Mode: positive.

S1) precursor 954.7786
575.502 (4), 577.519 (19), 601.518 (13), 603.532 (3, C37H72NaO4+), 605.475 (5), 627.532 (4), 637.481 (4, C39H66NaO5+), 655.488 (4, C39H68NaO6+), 663.502 (5), 681.509 (7, C41H70NaO6+), 901.725 (4), 919.739 (15), 937.749 (8, C57H102NaO8+ loss of NH3), 954.778 (100, C57H105NNaO8+ (precursor))
Assignment: Ion formula probably C57H105NNaO8+. Another ion of the same compound would help confirm this. Elutes at 536 s.

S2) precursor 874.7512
559.470 (6, C36H63O4+), 561.489 (10, C36H65O4+), 597.486 (14), 821.705 (4, C54H93O5+ loss of 2 H2O + NH3), 839.711 (100, C54H95O6+ loss of H2O + NH3)
Assignment: Ion formula probably C54H100NO7+. Elutes at 536 s.

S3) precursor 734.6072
184.074 (3), 303.231 (5, C20H31O2+), 367.337 (6, C27H43+), 369.351 (100, C27H45+), 397.384 (8, C29H49+), 398.384 (8), 399.392 (6), 671.572 (30), 717.606 (11, C48H79NO3+•), 734.605 (40, C48H80NO4+ (precursor))
Assignment: Ion formula probably C48H80NO4+. Elutes at 584 s.
Possible structures for C48H76O4 [M+NH4]+ (probability): COC(=O)CCCC=CCC=CCC=CCC=CCCCCC(=O)OC1CCC2(C)C(=CCC3C2CCC2(C)C(C(C)CCCC(C)C)CCC32)C1 (in silico), p=16%; other, p=84%

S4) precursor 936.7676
573.486 (4, C37H65O4+), 575.503 (21, C37H67O4+), 599.503 (22, C39H67O4+), 601.519 (14, C39H69O4+), 621.488 (6, C41H65O4+), 645.486 (3), 901.728 (70, C59H97O6+ loss of H2O + NH3), 918.753 (2), 919.731 (6), 936.755 (100)
Assignment: Ion formula probably C59H102NO7+. Elutes at 539 s.

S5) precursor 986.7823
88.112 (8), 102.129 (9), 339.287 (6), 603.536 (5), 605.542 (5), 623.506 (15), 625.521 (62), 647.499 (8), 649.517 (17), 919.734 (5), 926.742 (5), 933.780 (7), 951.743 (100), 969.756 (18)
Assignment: Precursor loses NH3 to 969.756. Low-mass fragments fit 102.129 C6H16N+, 88.112 C5H14N+. Elutes at 546 s.

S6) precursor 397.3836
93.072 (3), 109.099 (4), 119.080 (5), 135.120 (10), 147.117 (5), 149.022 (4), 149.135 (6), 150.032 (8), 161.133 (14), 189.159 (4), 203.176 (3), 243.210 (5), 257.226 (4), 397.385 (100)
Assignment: Ion formula C29H49+; adduct and structure open. Elutes at 534 s.

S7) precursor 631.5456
161.132 (4), 263.206 (6), 293.208 (16), 367.336 (4), 369.352 (100, C27H45+)
Assignment: A weak lead: CE 17:4, C44H70O2, [M+H]+. Elutes at 537 s.

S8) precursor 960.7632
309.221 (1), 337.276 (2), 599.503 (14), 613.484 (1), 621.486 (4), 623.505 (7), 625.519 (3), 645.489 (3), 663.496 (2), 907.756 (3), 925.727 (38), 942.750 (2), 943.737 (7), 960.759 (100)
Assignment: Precursor loses NH3 to 943.737, H2O + NH3 to 925.727. Elutes at 539 s.

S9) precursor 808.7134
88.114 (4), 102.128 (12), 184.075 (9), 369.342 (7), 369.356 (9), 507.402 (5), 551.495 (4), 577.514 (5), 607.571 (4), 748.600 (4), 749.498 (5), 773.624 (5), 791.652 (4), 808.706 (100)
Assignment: Low-mass fragments fit 102.128 C6H16N+. Elutes at 549 s.

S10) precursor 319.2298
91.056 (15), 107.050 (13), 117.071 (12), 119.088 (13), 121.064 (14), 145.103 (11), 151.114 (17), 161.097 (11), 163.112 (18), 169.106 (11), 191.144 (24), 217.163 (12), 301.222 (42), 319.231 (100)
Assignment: Precursor loses H2O to 301.222. Low-mass fragments fit 107.050 C7H7O+. Formula candidates: C17H35O3S+ 0.28. Elutes at 567 s.

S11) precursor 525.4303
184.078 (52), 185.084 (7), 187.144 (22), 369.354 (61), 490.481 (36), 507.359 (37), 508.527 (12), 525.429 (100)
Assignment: Ion formula probably C35H57O3+. Elutes at 530 s.

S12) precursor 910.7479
277.217 (7, C18H29O2+), 283.207 (5, C20H27O+), 549.485 (12), 573.486 (17, C37H65O4+), 575.502 (78, C37H67O4+), 595.474 (7, C39H63O4+), 599.503 (35, C39H67O4+), 611.466 (4, C39H63O5+), 613.484 (56, C39H65O5+), 615.502 (4), 619.472 (10), 621.492 (6, C41H65O4+), 875.713 (100, C57H95O6+ loss of H2O + NH3), 893.722 (91, C57H97O7+ loss of NH3)
Assignment: Ion C57H100NO7+, likely [M+NH4]+ of C57H96O7; structure open. Class: Glycerolipids. Elutes at 539 s.

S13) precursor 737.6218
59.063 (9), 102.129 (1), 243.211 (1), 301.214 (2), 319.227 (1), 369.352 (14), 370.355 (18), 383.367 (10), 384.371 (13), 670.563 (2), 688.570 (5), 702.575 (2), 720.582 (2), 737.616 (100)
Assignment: Low-mass fragments fit 102.129 C6H16N+. Elutes at 526 s.

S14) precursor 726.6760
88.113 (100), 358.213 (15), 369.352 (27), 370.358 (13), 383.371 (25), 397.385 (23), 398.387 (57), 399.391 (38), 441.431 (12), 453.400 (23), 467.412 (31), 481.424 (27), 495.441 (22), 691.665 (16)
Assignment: Low-mass fragments fit 88.113 C5H14N+. Elutes at 576 s.

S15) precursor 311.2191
165.128 (3), 276.198 (5), 293.212 (100, C18H29O3+ loss of H2O), 294.181 (8), 294.205 (4)
Assignment: A weak lead: FA 18:3;O2, C18H30O4, [M+H]+. A better scan would help confirm this. Elutes at 524 s.

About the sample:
Organism: Rattus norvegicus
Genotype: high capacity runner
Method: reversed phase LC-QTOF
Time: 52 weeks of diet
Material: plasma
Treatment: ad libitum feeding
Feeding state: Fast
Project: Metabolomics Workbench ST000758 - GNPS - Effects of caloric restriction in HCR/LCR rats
